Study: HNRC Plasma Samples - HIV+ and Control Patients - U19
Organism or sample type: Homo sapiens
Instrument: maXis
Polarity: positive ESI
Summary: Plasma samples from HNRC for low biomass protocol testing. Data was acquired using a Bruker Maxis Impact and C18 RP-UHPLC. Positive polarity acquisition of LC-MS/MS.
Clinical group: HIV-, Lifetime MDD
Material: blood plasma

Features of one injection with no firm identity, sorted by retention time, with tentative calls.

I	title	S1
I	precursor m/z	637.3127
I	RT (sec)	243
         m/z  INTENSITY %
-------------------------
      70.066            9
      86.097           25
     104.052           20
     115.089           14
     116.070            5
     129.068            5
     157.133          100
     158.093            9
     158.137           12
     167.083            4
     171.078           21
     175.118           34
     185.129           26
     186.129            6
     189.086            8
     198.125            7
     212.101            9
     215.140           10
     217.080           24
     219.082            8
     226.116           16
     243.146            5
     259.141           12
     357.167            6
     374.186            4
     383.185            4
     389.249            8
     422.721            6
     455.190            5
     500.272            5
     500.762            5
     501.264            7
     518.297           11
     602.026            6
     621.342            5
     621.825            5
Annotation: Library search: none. No formula scored well. Fragments with one fitting formula: 157.133 C8H17N2O+, 116.070 C5H10NO2+, 86.097 C5H12N+.

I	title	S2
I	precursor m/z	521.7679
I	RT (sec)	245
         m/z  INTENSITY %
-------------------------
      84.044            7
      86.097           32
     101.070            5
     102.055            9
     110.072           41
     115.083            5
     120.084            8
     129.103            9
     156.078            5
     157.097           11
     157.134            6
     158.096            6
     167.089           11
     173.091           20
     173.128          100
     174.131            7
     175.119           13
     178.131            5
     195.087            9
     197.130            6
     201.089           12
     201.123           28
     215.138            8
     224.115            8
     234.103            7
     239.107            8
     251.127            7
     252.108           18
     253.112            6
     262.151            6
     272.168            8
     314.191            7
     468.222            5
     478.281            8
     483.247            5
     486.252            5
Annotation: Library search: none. No formula scored well. Fragments with one fitting formula: 158.096 C11H12N+, 157.134 C8H17N2O+, 102.055 C4H8NO2+, 86.097 C5H12N+, 84.044 C4H6NO+.

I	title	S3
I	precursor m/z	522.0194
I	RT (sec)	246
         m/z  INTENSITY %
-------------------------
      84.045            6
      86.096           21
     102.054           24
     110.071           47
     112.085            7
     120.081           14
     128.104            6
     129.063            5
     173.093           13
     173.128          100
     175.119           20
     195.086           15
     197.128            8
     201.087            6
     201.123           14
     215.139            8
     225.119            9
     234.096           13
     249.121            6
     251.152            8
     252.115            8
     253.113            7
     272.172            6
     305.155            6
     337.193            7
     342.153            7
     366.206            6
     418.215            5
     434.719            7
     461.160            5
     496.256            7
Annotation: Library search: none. No formula scored well. Fragments with one fitting formula: 120.081 C8H10N+, 110.071 C5H8N3+, 86.096 C5H12N+.

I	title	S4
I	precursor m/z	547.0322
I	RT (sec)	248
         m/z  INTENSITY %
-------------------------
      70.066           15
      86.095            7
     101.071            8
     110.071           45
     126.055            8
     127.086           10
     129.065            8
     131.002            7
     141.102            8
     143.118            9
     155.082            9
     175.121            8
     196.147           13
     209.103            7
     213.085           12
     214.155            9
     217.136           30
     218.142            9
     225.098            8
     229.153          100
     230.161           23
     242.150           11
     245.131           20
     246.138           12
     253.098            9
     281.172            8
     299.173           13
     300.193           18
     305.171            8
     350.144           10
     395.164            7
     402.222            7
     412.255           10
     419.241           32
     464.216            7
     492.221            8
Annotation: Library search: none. No formula scored well. Fragments with one fitting formula: 155.082 C7H11N2O2+, 143.118 C7H15N2O+, 141.102 C7H13N2O+, 127.086 C6H11N2O+, 126.055 C6H8NO2+, 110.071 C5H8N3+, 101.071 C4H9N2O+.

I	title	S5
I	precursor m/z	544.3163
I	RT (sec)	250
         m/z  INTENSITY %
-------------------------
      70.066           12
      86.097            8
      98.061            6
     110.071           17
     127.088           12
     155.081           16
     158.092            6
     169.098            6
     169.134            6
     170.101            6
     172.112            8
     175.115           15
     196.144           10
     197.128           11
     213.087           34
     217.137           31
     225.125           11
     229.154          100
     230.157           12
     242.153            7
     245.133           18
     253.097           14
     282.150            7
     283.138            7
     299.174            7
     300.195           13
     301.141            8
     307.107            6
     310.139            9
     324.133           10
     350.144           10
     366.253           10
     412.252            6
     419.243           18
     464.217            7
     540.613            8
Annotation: Best ion formula, uncertain: C25H46N5O6S+.
Chance of each structure for C25H45N5O6S [M+H]+: CSCCC(N)C(=O)NC(CC(C)C)C(=O)NC(C)C(=O)N1CCCC1C(=O)NC(CC(C)C)C(=O)O (in silico) (0.12); not listed (0.88)
Peaks: 70.066 C4H8N+; 86.097 C5H12N+; 98.061 C5H8NO+; 110.071 C5H8N3+; 155.081 C7H11N2O2+; 158.092 C6H12N3O2+; 169.098 C8H13N2O2+; 169.134 C9H17N2O+; 172.112 C12H14N+; 175.115 C9H19OS+; 196.144 C10H18N3O+; 197.128 C10H17N2O2+; 213.087 C9H13N2O4+; 217.137 C10H21N2OS+; 300.195 C19H26NO2+; 307.107 C10H19N4O5S+; 310.139 C14H20N3O5+; 324.133 C10H22N5O5S+

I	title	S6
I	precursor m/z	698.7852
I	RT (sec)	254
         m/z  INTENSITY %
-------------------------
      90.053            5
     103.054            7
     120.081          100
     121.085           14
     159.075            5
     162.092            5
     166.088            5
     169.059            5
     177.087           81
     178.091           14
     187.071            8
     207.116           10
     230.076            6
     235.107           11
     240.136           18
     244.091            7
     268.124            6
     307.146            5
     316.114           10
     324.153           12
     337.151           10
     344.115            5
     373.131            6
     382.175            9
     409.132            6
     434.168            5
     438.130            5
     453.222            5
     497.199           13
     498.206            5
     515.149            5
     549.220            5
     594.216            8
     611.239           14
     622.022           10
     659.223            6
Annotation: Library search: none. No formula scored well. Fragments with one fitting formula: 120.081 C8H10N+, 103.054 C8H7+.

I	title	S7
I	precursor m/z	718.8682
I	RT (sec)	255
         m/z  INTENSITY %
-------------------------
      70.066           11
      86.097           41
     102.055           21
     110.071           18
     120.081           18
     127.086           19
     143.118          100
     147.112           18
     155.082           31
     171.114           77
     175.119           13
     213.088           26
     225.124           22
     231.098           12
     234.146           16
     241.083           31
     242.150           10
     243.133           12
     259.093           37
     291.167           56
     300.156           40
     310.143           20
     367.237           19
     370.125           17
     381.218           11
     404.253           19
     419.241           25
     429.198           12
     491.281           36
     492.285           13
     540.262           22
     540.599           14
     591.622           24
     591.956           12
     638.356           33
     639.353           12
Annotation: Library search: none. No formula scored well. Fragments with one fitting formula: 155.082 C7H11N2O2+, 147.112 C6H15N2O2+, 143.118 C7H15N2O+, 127.086 C6H11N2O+, 120.081 C8H10N+, 110.071 C5H8N3+, 102.055 C4H8NO2+, 86.097 C5H12N+.

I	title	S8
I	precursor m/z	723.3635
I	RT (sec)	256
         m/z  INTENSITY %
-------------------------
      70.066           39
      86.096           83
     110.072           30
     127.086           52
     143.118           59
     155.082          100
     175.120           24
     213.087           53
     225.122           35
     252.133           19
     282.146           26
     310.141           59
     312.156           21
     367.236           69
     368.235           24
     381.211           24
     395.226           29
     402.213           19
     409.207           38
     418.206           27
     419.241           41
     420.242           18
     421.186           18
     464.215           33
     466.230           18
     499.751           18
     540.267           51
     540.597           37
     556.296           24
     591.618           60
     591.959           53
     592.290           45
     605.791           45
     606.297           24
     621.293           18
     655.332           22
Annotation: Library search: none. No formula scored well. Fragments with one fitting formula: 155.082 C7H11N2O2+, 143.118 C7H15N2O+, 110.072 C5H8N3+, 86.096 C5H12N+.

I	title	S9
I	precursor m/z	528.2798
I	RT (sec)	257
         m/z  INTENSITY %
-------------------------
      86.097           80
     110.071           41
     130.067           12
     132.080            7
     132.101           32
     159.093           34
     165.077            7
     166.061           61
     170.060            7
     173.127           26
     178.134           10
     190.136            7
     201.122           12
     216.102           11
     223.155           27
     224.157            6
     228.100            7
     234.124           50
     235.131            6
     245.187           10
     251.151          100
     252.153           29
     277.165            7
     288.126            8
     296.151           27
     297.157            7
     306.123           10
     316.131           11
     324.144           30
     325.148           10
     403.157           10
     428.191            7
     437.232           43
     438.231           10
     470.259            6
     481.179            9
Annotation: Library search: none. No formula scored well. Fragments with one fitting formula: 110.071 C5H8N3+, 86.097 C5H12N+.

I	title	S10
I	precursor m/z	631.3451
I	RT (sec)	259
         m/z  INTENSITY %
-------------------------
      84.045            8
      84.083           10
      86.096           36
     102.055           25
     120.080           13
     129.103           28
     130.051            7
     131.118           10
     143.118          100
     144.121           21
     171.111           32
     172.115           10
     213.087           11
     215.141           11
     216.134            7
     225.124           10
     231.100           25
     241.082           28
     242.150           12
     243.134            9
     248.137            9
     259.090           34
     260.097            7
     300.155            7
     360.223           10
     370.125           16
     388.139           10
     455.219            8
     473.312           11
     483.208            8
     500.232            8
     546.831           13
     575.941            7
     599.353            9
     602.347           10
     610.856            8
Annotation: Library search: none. No formula scored well. Fragments with one fitting formula: 143.118 C7H15N2O+, 131.118 C6H15N2O+, 129.103 C6H13N2O+, 120.080 C8H10N+, 102.055 C4H8NO2+, 86.096 C5H12N+.

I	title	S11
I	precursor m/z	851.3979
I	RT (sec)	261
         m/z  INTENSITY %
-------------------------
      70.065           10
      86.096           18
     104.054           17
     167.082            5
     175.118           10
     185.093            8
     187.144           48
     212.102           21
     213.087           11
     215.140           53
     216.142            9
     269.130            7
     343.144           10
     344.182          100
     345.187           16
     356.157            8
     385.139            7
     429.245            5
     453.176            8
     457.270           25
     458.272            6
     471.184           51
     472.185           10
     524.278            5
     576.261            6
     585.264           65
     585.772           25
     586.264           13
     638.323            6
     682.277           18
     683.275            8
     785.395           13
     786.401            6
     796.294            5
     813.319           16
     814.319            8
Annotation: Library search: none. No formula scored well. Fragments with one fitting formula: 86.096 C5H12N+, 70.065 C4H8N+.

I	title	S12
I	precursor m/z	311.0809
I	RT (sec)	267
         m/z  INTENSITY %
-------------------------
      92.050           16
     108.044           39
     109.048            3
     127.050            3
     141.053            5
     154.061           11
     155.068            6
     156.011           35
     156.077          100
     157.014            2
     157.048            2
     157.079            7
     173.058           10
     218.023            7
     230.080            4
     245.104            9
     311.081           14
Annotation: [M+H]+ of C12H14N4O4S, probably Sulfadimethoxine, COc1cc(NS(=O)(=O)c2ccc(N)cc2)nc(OC)n1. Likely class: Benzene and substituted derivatives.
Chance of each structure for C12H14N4O4S [M+H]+: Sulfadimethoxine, COc1cc(NS(=O)(=O)c2ccc(N)cc2)nc(OC)n1 (0.79); sulphamoprine, COc1cc(OC)nc(NS(=O)(=O)c2ccc(N)cc2)n1 (0.09); Sulfadoxine, COc1ncnc(NS(=O)(=O)c2ccc(N)cc2)c1OC (0.05); not listed (0.07)
Peaks: 92.050 C6H6N+; 108.044 C6H6NO+; 154.061 C6H8N3O2+; 156.011 C6H6NO2S+; 156.077 C6H10N3O2+; 173.058 C9H7N3O+•; 218.023 C6H8N3O4S+ loss of C6H7N; 245.104 C12H13N4O2+ loss of H2O2S; 311.081 precursor

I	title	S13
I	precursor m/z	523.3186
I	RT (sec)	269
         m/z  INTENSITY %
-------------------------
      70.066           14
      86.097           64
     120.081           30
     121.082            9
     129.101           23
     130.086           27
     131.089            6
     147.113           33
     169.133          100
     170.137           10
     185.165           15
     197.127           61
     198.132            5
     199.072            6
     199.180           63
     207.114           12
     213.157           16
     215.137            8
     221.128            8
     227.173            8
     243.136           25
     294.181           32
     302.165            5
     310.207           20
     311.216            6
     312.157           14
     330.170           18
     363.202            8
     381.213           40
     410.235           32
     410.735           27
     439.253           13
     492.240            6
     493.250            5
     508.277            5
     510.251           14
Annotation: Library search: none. No formula scored well. Fragments with one fitting formula: 147.113 C6H15N2O2+, 130.086 C6H12NO2+, 120.081 C8H10N+, 86.097 C5H12N+, 70.066 C4H8N+.

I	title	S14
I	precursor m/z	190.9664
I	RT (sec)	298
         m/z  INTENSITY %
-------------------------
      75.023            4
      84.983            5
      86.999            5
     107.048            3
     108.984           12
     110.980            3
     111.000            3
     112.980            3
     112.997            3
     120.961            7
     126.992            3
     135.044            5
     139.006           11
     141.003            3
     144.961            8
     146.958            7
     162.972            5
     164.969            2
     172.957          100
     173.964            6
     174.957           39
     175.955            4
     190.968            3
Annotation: C7H5Cl2O2+; most likely C7H4Cl2O2 as [M+H]+. No structure assigned.

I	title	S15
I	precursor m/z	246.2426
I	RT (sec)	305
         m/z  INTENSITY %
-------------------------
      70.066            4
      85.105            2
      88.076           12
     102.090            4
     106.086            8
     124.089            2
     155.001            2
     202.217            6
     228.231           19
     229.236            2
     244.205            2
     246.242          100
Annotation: The ion is C14H32NO2+.
Peaks: 202.217 C12H28NO+ loss of C2H4O; 246.242 precursor

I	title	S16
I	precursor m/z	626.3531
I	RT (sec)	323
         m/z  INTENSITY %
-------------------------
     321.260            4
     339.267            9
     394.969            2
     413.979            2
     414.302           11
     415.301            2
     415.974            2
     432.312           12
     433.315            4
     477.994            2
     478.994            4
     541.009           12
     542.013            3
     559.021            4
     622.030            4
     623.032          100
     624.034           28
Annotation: C32H52NO11+; most likely C32H51NO11 as [M+H]+. No structure assigned. Much of the strong signal is not assigned to this ion.
